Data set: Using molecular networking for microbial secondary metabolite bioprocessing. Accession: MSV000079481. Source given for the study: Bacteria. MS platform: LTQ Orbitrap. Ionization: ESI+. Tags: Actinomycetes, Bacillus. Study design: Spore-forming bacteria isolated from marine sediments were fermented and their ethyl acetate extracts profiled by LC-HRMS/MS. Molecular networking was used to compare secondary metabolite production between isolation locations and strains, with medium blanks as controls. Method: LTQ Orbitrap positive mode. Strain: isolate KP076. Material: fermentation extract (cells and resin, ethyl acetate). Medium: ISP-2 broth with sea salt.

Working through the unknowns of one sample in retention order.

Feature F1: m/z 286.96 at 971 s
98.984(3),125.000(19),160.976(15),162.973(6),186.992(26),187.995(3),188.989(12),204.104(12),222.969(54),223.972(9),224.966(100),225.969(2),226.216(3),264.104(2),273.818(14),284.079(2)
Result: Reads as inorganic or metal-containing ion. Confidence 0.80.

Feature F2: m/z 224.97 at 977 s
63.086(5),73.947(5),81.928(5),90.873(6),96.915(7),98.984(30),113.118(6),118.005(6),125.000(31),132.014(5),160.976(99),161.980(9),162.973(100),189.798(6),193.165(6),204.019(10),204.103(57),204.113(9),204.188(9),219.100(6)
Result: Reads as inorganic or metal-containing ion. Confidence 0.80.

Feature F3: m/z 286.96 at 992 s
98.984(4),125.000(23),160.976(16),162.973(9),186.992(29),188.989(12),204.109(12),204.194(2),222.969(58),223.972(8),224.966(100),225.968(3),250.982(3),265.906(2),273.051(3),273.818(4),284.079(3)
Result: Reads as inorganic or metal-containing ion. Confidence 0.80.

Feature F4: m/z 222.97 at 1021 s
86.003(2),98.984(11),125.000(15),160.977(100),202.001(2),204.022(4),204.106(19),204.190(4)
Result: Reads as calcium adduct ion (CaC8H6NO2Cl+). Confidence 0.63.

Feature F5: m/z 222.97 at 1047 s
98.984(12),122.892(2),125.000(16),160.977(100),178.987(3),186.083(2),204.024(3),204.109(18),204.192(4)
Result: Reads as calcium adduct ion (CaC8H6NO2Cl+). Confidence 0.63.

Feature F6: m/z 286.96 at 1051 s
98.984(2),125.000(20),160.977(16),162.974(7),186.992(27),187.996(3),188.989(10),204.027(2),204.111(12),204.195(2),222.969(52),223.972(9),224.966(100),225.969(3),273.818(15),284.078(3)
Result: Reads as inorganic or metal-containing ion. Confidence 0.80.

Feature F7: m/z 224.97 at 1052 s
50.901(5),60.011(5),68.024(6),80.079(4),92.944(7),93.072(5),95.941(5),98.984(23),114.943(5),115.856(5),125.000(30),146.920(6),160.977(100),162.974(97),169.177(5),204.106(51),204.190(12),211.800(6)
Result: Reads as inorganic or metal-containing ion. Confidence 0.80.

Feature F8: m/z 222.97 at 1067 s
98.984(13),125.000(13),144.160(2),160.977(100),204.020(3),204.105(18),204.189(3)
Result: Reads as calcium adduct ion (CaC8H6NO2Cl+). Confidence 0.63.

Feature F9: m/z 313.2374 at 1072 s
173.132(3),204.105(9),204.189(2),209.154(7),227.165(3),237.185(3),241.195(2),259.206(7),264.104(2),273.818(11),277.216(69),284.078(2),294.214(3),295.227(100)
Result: No formula scored well. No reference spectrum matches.

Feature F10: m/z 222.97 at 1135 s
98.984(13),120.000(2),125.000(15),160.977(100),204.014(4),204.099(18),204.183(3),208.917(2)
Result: Reads as calcium adduct ion (CaC8H6NO2Cl+). Confidence 0.63.

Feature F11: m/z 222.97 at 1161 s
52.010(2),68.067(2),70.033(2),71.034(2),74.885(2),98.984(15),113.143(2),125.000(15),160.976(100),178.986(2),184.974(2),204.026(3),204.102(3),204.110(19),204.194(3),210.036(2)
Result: Reads as calcium adduct ion (CaC8H6NO2Cl+). Confidence 0.63.

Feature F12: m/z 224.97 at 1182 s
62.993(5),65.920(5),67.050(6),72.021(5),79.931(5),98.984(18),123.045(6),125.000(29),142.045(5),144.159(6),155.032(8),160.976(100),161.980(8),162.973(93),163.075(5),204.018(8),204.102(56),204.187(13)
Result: Reads as inorganic or metal-containing ion. Confidence 0.80.

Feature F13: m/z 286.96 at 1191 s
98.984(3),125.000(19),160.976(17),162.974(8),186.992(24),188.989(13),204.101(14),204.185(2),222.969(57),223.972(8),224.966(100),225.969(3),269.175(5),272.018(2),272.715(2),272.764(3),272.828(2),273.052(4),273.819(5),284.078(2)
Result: Reads as inorganic or metal-containing ion. Confidence 0.80.

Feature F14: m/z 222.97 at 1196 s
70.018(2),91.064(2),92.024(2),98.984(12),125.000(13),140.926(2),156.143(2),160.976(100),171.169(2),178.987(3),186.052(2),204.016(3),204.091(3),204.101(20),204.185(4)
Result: Reads as calcium adduct ion (CaC8H6NO2Cl+). Confidence 0.63.

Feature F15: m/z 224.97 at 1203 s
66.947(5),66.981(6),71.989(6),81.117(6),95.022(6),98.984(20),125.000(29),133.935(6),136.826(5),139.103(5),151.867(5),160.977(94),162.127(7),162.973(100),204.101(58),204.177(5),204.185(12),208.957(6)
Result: Reads as inorganic or metal-containing ion. Confidence 0.80.

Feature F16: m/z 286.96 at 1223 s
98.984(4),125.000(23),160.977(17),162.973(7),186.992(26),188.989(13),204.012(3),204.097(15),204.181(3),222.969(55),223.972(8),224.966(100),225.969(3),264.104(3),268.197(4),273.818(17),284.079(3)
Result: Reads as inorganic or metal-containing ion. Confidence 0.80.
